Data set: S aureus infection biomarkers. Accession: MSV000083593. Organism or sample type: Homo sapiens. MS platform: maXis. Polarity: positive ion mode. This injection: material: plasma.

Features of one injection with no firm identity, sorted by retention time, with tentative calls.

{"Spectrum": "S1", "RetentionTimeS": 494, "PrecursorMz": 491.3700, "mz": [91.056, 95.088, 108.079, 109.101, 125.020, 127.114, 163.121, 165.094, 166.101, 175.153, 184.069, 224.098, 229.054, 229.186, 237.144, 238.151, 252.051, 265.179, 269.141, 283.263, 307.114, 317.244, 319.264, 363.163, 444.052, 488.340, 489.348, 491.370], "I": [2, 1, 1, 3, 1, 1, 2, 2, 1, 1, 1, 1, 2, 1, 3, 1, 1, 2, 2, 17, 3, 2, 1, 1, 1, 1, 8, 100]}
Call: Small ions: 109.101 C8H13+.

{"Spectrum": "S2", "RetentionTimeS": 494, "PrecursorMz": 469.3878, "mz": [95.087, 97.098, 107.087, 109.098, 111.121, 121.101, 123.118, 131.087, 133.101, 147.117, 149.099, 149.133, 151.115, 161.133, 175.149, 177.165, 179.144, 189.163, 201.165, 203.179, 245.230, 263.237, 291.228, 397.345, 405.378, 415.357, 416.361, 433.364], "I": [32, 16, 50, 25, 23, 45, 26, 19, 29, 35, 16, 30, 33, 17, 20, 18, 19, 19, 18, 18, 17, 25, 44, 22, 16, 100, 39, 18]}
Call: Ion formula probably C28H53O5+. A better scan would help confirm this. (p = 0.69).
Annotated peaks: 415.357 C28H47O2+; 397.345 C28H45O+; 263.237 C18H31O+; 203.179 C15H23+; 179.144 C12H19O+; 175.149 C13H19+; 161.133 C12H17+; 149.133 C11H17+; 147.117 C11H15+; 133.101 C10H13+; 131.087 C10H11+; 123.118 C9H15+; 121.101 C9H13+; 95.087 C7H11+

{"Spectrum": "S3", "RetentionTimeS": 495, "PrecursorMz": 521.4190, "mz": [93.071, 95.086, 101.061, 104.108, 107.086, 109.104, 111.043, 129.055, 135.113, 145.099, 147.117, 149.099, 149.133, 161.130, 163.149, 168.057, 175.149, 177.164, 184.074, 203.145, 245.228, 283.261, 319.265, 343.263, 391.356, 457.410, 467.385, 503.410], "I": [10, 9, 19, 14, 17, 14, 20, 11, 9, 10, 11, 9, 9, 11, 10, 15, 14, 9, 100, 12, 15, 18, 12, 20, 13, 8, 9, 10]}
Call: Small ions: 149.133 C11H17+, 147.117 C11H15+, 129.055 C6H9O3+, 107.086 C8H11+, 101.061 C5H9O2+, 95.086 C7H11+.

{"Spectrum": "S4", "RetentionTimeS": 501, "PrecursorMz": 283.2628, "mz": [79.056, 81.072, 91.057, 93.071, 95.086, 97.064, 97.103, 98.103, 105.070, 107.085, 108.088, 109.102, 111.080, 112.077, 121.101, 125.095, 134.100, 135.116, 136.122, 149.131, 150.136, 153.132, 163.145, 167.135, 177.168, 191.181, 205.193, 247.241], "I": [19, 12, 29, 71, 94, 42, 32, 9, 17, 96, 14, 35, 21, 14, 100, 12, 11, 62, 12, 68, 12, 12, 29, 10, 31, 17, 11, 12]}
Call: Ion formula probably C18H35O2+. A better scan would help confirm this.

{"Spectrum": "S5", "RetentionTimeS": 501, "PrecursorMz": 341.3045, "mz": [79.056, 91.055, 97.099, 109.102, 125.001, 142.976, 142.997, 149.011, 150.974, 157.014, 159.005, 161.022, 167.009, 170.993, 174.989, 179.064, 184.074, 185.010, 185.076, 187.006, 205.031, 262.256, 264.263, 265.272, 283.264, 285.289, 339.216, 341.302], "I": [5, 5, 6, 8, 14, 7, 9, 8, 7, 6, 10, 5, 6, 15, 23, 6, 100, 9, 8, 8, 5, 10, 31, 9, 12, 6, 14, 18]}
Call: No annotation.

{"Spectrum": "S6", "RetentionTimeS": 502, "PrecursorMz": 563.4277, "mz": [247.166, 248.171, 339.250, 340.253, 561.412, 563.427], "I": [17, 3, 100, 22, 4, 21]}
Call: Ion formula probably C32H60NaO6+. (p = 0.59).
Annotated peaks: 563.427 precursor; 339.250 C18H36NaO4+

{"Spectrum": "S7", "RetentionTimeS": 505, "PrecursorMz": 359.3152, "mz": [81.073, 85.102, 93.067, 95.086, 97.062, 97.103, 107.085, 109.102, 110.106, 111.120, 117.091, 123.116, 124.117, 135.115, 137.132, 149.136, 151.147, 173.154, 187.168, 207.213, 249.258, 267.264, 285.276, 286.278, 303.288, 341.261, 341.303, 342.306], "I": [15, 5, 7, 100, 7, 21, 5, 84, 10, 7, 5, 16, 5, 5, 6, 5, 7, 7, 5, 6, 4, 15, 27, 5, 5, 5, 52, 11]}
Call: Probably MG 18:0, C21H42O4, as [M+H]+. A better scan would help confirm this. (p = 0.73).
Annotated peaks: 303.288 C18H39O3+; 249.258 C18H33+; 173.154 C10H21O2+; 151.147 C11H19+; 137.132 C10H17+; 123.116 C9H15+; 117.091 C6H13O2+; 109.102 C8H13+; 107.085 C8H11+; 95.086 C7H11+; 85.102 C6H13+

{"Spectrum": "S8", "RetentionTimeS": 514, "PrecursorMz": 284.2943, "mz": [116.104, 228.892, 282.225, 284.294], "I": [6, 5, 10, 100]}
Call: Ion formula C18H38NO+; adduct and structure open.

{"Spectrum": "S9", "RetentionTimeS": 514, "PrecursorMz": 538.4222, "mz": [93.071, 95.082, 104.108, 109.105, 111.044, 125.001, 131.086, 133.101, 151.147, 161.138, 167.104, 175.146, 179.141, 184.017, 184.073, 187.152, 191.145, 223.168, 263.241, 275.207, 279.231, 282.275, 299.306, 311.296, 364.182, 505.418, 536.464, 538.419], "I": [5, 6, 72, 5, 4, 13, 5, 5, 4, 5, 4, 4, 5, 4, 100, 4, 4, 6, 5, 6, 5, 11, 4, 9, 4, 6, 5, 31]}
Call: A weak lead: LPC O-20:0, C28H60NO6P, [M+H]+. (p = 0.56).
Annotated peaks: 538.419 precursor; 311.296 C20H39O2+; 279.231 C18H31O2+; 184.073 C5H15NO4P+; 133.101 C10H13+; 131.086 C10H11+; 111.044 C6H7O2+; 104.108 C5H14NO+

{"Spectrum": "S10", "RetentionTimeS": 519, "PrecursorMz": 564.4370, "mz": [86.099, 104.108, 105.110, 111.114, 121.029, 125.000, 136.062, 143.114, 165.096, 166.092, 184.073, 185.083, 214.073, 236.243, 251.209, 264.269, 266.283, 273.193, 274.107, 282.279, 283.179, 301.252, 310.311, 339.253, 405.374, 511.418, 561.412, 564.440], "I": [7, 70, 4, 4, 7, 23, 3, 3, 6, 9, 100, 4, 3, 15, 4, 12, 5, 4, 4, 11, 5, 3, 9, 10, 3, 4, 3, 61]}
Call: C30H63NO6P+; most likely C30H62NO6P as [M+H]+. No structure assigned. (p = 0.81).
Annotated peaks: 564.440 precursor; 310.311 C20H40NO+; 282.279 C18H36NO+; 264.269 C18H34N+; 184.073 C5H15NO4P+; 125.000 C2H6O4P+; 121.029 C7H5O2+; 104.108 C5H14NO+

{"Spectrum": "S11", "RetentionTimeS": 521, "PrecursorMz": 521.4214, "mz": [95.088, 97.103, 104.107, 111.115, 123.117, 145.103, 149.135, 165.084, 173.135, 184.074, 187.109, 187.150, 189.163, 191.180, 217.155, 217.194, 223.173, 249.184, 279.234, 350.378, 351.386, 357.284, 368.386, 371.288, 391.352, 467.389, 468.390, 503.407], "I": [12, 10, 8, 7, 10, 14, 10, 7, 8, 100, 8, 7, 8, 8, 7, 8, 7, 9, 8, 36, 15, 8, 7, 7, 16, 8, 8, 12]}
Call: Small ions: 123.117 C9H15+, 104.107 C5H14NO+.

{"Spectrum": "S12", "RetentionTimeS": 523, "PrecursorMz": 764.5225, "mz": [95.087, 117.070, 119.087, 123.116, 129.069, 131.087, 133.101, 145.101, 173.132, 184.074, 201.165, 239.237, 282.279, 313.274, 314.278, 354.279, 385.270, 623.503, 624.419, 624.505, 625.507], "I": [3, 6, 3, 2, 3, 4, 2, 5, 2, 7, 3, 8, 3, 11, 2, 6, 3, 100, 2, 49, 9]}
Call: Ion formula C43H75NO8P+; adduct and structure open.

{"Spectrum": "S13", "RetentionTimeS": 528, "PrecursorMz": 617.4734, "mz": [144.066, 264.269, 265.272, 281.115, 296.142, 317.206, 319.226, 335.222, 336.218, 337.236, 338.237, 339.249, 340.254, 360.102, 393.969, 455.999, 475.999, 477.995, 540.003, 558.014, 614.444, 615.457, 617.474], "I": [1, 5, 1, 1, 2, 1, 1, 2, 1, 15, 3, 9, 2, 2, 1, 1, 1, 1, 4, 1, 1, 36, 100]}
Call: Ion formula probably C36H66NaO6+. A better scan would help confirm this.

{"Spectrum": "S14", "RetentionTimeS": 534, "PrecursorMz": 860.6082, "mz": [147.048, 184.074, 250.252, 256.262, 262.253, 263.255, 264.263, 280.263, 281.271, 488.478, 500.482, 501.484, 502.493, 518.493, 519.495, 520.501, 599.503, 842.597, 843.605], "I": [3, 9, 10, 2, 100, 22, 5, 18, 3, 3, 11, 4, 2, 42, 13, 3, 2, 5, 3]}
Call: A weak lead: Hex2Cer 34:2;O2, C46H85NO13, [M+H]+. (p = 0.76).
Annotated peaks: 842.597 C46H84NO12+; 518.493 C34H64NO2+; 500.482 C34H62NO+; 280.263 C18H34NO+; 262.253 C18H32N+; 250.252 C17H32N+

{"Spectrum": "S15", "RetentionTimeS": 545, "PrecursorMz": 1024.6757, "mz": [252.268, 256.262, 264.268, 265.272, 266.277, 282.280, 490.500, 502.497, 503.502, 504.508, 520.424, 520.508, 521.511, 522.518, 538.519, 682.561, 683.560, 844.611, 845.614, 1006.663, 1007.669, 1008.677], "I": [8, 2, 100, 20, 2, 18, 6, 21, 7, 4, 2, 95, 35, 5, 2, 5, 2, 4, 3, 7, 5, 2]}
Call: Ion formula C52H98NO18+; adduct and structure open. A better scan would help confirm this. Much of the strong signal is not assigned to this ion.

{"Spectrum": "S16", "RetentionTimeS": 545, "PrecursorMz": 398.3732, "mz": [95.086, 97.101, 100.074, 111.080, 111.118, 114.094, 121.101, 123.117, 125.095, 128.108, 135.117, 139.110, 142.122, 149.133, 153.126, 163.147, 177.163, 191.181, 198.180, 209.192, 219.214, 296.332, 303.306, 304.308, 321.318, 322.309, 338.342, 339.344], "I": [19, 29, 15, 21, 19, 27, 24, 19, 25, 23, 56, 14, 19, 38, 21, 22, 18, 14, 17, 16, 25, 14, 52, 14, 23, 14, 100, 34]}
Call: Tentative formulas, best first: C23H48N3O2+ (score 0.21, explains 68%). Small ions: 149.133 C11H17+, 135.117 C10H15+, 128.108 C7H14NO+, 123.117 C9H15+, 121.101 C9H13+, 111.118 C8H15+, 97.101 C7H13+, 95.086 C7H11+.

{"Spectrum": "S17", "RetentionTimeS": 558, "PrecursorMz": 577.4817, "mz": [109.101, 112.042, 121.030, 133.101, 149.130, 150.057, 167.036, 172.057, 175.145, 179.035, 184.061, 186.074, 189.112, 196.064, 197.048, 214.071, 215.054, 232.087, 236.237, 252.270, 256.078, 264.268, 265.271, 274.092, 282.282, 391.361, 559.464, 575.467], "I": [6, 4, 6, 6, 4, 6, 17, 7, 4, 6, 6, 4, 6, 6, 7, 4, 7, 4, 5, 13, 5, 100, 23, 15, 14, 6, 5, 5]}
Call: Ion formula probably C36H65O5+. A better scan would help confirm this. Much of the strong signal is not assigned to this ion.

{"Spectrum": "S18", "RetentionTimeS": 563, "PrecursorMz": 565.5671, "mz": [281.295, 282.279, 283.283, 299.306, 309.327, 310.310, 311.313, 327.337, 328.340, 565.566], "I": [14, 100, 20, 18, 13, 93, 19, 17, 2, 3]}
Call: [M+H]+ of C36H72N2O2; probably N-[2-(hexadecanoylamino)ethyl]octadecanamide, CCCCCCCCCCCCCCCCCC(=O)NCCNC(=O)CCCCCCCCCCCCCCC or a near isomer. (p = 0.73).
Ranked candidates for C36H72N2O2 [M+H]+: N-[2-(hexadecanoylamino)ethyl]octadecanamide, CCCCCCCCCCCCCCCCCC(=O)NCCNC(=O)CCCCCCCCCCCCCCC 0.73; not listed 0.27
Annotated peaks: 565.566 precursor; 327.337 C20H43N2O+; 310.310 C20H40NO+; 309.327 C20H41N2+; 299.306 C18H39N2O+; 282.279 C18H36NO+; 281.295 C18H37N2+

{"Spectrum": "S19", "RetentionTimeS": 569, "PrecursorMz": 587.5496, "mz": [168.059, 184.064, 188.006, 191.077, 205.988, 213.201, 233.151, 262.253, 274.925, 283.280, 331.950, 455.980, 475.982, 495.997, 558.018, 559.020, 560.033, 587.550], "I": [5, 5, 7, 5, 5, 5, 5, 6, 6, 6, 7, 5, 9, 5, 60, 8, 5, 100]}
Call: Ion formula C36H72N2NaO2+; adduct and structure open. This ion alone may not settle the call.
